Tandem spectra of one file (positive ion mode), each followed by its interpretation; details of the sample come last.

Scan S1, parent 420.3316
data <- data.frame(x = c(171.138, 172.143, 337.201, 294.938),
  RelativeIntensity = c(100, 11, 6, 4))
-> Likely Triethylene glycol bis(2-ethylhexanoate), CCCCC(CC)C(=O)OCCOCCOCCOC(=O)C(CC)CCCC or a close isomer (C22H42O6, [M+NH4]+). This scan alone may not settle the call. Retention time: 9.9 min.
Annotated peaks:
171.138 C10H19O2+
Structure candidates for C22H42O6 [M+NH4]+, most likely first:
0.33 Triethylene glycol bis(2-ethylhexanoate), CCCCC(CC)C(=O)OCCOCCOCCOC(=O)C(CC)CCCC
0.67 other

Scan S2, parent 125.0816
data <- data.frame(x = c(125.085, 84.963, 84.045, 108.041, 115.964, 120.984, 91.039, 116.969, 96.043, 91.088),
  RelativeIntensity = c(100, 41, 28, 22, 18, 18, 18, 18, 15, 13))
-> Ion formula probably C5H9N4+. This scan alone may not settle the call. Retention time: 10.1 min.

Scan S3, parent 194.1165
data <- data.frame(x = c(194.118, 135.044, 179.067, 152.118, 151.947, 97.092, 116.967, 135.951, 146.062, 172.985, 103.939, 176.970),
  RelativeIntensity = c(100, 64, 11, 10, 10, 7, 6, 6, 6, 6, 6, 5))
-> The ion is C11H16NO2+. This scan alone may not settle the call. Retention time: 10.2 min.
Annotated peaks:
194.118 C11H16NO2+ precursor
135.044 C8H7O2+ loss of C3H9N

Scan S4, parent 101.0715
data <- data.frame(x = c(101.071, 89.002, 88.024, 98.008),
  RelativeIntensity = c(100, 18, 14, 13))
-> Ion formula probably C4H9N2O+. This scan alone may not settle the call. Retention time: 10.2 min.

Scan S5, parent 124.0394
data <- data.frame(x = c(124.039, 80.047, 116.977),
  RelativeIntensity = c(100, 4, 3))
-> The ion is C6H6NO2+. This scan alone may not settle the call. Retention time: 10.2 min.

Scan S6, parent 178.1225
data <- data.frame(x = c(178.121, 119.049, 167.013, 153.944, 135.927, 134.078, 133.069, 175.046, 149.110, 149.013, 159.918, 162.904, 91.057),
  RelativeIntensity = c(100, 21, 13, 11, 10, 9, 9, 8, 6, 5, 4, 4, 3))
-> The ion is C11H16NO+. This scan alone may not settle the call. Retention time: 10.2 min.

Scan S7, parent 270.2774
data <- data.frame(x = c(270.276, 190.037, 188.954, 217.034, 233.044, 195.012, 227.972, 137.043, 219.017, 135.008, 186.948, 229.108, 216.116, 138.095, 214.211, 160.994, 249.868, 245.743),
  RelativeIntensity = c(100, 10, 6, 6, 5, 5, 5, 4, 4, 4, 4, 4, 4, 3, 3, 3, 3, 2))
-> Ion formula probably C17H36NO+. This scan alone may not settle the call. Retention time: 10.3 min.

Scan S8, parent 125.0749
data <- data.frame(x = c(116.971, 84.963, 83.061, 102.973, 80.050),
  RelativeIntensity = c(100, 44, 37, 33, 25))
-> Reads as inorganic or metal-containing ion. This scan alone may not settle the call. Retention time: 10.3 min.

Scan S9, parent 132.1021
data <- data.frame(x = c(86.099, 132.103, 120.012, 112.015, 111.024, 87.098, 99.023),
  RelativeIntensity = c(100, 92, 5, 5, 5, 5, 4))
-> The ion is C6H14NO2+. This scan alone may not settle the call. Retention time: 10.3 min.

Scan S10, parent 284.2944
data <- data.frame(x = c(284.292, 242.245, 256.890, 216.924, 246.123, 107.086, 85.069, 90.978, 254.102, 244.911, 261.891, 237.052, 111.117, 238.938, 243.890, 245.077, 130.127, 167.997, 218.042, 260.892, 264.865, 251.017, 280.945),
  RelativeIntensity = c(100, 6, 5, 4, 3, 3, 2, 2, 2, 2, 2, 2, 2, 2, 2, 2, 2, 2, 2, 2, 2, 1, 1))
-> Ion formula probably C18H38NO+. Retention time: 10.4 min.

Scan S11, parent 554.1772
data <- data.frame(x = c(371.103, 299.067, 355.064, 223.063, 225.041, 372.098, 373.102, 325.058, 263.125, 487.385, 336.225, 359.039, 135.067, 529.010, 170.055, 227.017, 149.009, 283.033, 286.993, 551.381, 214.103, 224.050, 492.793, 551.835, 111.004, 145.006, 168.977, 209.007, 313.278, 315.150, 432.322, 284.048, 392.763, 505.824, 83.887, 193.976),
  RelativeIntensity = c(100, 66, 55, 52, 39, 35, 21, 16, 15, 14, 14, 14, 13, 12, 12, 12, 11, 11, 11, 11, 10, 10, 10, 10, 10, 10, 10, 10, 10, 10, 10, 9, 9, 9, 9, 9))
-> Reads as siloxane background ion. This scan alone may not settle the call. Retention time: 10.4 min.

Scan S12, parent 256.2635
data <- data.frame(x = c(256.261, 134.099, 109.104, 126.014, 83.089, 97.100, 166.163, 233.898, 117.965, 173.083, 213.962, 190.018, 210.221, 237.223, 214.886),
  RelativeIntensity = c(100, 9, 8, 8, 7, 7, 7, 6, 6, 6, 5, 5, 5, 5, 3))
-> Ion formula probably C16H34NO+. This scan alone may not settle the call. Retention time: 10.6 min.

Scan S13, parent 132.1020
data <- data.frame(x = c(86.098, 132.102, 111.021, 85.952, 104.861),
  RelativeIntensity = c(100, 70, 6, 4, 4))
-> Likely formula C6H13NO2 ([M+H]+, ion C6H14NO2+). This scan alone may not settle the call. Retention time: 10.7 min.
Annotated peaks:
132.102 C6H14NO2+ precursor
86.098 C5H12N+ loss of CH2O2
Structure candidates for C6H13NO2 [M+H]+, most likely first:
0.23 Isoleucine, CCC(C)C(N)C(=O)O
0.04 Leucine, CC(C)CC(N)C(=O)O
0.73 other

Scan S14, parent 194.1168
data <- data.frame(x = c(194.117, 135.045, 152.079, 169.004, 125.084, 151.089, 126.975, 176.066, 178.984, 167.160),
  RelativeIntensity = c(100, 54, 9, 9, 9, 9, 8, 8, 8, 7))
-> Likely formula C11H15NO2 ([M+H]+, ion C11H16NO2+). This scan alone may not settle the call. Retention time: 10.7 min.
Annotated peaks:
194.117 C11H16NO2+ precursor
135.045 C8H7O2+ loss of C3H9N

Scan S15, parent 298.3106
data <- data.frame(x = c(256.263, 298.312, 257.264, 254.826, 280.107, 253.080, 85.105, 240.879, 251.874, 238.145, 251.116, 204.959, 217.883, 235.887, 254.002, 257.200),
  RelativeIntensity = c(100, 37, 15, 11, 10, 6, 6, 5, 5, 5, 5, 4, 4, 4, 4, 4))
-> Likely formula C19H39NO ([M+H]+, ion C19H40NO+). Retention time: 10.8 min.
Annotated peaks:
298.312 C19H40NO+ precursor
256.263 C16H34NO+ loss of C3H6
Structure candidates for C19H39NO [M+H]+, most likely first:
0.17 Hexadecanoic acid propylamide, CCCCCCCCCCCCCCCC(=O)NCCC
0.05 Palmitoylisopropylamide, CCCCCCCCCCCCCCCC(=O)NC(C)C
0.78 other

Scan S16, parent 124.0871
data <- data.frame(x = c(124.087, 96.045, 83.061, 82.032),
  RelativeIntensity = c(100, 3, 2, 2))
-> The ion is C6H10N3+. This scan alone may not settle the call. Retention time: 10.8 min.

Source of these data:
Mass spectrometer: maXis
Method: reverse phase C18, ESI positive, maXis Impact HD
Run type: blank
Title: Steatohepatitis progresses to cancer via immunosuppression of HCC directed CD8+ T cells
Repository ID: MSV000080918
